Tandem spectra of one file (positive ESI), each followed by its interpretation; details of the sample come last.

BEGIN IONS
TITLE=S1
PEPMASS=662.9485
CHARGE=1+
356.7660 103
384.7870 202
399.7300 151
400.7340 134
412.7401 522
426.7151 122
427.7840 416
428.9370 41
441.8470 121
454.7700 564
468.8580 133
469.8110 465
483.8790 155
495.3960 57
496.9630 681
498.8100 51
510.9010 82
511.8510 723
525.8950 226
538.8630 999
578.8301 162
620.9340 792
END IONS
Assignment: Likely inorganic or metal-containing ion. Observed at 2660 s.

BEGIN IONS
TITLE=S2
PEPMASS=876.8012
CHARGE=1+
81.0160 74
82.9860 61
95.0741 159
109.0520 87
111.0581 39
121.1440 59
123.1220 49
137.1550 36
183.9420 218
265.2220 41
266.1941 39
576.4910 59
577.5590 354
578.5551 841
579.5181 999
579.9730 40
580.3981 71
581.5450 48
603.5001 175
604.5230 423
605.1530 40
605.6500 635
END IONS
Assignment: Best ion formula, uncertain: C55H106NO6+. Observed at 2660 s.

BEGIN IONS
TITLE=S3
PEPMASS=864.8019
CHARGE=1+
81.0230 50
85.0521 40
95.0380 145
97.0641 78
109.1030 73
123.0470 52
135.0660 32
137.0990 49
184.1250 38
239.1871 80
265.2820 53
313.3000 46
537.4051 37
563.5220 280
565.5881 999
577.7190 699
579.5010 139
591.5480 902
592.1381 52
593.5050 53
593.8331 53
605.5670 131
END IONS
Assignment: Best ion formula, uncertain: C54H106NO6+. Observed at 2660 s.

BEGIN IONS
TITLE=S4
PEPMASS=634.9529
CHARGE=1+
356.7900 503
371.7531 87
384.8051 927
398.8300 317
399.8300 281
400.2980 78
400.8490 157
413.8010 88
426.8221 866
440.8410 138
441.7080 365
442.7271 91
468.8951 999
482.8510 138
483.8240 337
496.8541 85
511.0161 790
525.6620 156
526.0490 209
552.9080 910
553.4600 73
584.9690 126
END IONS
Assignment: Likely inorganic or metal-containing ion. Observed at 2660 s.

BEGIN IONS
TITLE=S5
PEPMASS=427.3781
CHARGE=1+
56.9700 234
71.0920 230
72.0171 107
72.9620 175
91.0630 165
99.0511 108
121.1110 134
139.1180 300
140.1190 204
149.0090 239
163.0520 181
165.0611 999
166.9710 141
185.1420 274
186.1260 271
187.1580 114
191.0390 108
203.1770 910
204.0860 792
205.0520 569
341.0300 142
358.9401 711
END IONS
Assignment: Ion formula C26H51O4+; adduct and structure open. This scan alone may not settle the call. Much of the strong signal is not assigned to this ion. Observed at 2660 s.

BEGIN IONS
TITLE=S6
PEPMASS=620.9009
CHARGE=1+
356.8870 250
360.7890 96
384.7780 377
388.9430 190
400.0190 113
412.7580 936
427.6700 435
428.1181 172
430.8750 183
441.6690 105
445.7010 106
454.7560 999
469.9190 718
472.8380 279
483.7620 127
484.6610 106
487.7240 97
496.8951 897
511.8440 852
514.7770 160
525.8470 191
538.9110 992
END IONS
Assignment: Likely inorganic or metal-containing ion. Observed at 2660 s.

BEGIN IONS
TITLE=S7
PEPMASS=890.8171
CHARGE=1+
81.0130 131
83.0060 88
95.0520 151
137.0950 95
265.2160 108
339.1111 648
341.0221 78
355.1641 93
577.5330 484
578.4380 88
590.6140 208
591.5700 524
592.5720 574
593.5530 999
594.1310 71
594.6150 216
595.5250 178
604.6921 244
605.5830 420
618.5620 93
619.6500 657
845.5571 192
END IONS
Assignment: Best ion formula, uncertain: C56H108NO6+. Observed at 2660 s.

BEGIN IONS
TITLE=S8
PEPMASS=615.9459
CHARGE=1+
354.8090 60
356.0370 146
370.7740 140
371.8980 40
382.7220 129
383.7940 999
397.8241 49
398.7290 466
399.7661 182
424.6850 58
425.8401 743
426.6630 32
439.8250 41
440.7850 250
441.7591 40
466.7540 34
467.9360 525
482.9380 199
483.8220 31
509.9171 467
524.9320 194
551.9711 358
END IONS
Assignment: Likely inorganic or metal-containing ion. Observed at 2660 s.

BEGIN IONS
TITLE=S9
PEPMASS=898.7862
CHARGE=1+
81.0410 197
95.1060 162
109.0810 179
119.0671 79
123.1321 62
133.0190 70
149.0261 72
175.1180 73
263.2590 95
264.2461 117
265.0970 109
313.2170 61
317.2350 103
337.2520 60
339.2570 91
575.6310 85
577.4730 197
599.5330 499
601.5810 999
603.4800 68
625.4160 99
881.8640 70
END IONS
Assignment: Best ion formula, uncertain: C57H104NO6+. Observed at 2660 s.

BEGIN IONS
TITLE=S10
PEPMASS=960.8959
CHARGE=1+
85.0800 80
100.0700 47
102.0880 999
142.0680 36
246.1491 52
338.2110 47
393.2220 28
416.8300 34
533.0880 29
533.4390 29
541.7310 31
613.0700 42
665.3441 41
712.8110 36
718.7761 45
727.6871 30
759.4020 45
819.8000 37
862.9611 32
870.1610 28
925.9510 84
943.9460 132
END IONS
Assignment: Best ion formula, uncertain: C61H118NO6+. Observed at 2660 s.

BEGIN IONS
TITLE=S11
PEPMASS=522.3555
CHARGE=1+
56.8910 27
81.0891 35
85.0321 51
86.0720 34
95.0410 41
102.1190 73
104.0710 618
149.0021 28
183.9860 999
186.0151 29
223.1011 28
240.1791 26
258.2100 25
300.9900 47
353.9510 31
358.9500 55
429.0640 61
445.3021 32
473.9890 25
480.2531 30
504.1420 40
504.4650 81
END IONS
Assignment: Best ion formula, uncertain: C26H53NO7P+. This scan alone may not settle the call. Observed at 2660 s.

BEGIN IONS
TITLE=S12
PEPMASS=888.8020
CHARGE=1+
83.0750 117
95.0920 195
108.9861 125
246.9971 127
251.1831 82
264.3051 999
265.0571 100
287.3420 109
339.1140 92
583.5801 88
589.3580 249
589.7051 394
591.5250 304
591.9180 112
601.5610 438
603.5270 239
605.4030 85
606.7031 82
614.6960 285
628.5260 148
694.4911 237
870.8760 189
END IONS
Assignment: Ion formula C56H106NO6+; adduct and structure open. Much of the strong signal is not assigned to this ion. Observed at 2660 s.

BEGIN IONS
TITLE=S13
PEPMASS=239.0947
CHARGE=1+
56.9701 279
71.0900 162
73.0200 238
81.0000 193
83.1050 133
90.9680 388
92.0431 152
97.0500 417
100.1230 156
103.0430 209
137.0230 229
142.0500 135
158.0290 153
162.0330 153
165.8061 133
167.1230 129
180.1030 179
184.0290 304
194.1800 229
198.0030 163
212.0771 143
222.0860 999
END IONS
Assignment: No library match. No confident formula. Observed at 2661 s.

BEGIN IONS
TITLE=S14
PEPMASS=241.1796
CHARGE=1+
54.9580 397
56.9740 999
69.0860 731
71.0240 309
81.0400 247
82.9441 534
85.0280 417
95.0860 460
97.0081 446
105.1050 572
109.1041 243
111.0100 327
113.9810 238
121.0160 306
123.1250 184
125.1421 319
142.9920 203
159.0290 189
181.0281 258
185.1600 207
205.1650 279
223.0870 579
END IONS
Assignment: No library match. No confident formula. Observed at 2661 s.

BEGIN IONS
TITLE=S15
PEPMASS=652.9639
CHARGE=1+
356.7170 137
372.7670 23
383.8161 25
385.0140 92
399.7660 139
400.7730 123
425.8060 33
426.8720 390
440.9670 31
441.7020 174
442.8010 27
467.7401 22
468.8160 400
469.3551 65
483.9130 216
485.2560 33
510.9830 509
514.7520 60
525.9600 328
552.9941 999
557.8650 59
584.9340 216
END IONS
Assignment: Likely inorganic or metal-containing ion. Observed at 2661 s.

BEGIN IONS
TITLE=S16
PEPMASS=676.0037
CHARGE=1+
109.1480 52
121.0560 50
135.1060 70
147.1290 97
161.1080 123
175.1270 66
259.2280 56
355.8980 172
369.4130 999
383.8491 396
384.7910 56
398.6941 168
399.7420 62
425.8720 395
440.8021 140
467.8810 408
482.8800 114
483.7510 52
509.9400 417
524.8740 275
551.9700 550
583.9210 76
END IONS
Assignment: Likely inorganic or metal-containing ion. Observed at 2661 s.

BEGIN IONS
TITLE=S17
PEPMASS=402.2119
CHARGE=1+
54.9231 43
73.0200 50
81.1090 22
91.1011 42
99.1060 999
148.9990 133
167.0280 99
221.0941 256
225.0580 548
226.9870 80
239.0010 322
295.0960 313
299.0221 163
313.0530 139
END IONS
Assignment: Likely siloxane background ion. This scan alone may not settle the call. Observed at 2661 s.

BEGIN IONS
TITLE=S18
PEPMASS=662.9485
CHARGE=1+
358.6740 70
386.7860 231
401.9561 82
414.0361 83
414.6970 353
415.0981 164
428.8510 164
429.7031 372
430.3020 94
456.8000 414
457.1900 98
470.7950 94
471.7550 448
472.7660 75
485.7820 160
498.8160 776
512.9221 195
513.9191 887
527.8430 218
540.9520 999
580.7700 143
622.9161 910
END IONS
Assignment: Likely inorganic or metal-containing ion. Observed at 2661 s.

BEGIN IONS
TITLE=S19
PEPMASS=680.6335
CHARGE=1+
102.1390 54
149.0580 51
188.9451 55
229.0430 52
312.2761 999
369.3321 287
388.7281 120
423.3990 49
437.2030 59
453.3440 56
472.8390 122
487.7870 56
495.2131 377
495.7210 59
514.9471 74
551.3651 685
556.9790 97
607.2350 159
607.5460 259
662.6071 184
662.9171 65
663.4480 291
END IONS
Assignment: Best ion formula, uncertain: C46H82NO2+. This scan alone may not settle the call. Observed at 2661 s.

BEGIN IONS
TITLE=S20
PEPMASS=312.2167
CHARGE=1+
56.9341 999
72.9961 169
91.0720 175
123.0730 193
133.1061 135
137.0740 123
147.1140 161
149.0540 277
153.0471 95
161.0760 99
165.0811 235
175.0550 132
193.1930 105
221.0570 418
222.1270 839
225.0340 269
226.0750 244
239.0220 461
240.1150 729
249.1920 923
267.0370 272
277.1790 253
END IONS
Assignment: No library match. No confident formula. Neutral losses: H2O + NH3 to 277.1790. Observed at 2661 s.

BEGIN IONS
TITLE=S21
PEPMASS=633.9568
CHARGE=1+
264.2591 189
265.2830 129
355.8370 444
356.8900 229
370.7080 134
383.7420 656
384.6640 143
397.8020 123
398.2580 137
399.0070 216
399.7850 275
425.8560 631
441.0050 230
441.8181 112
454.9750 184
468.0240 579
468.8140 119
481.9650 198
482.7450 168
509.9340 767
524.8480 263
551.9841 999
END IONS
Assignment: Likely inorganic or metal-containing ion. Observed at 2661 s.

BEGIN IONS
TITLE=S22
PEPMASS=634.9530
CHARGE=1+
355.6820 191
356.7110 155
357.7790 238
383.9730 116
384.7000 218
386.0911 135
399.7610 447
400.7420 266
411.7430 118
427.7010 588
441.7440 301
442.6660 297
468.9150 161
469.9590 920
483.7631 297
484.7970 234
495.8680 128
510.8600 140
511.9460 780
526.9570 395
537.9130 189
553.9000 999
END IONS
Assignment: Likely inorganic or metal-containing ion. Observed at 2661 s.

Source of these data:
Sample origin: Homo sapiens
Acquired on: Orbitrap Eclipse
Method: MS/MS in quadrupole linear ion trap
Material: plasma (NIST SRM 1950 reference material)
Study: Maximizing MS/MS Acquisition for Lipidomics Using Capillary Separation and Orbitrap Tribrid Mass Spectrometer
Tags: lipidomics, nanoLC, tribrid instrument
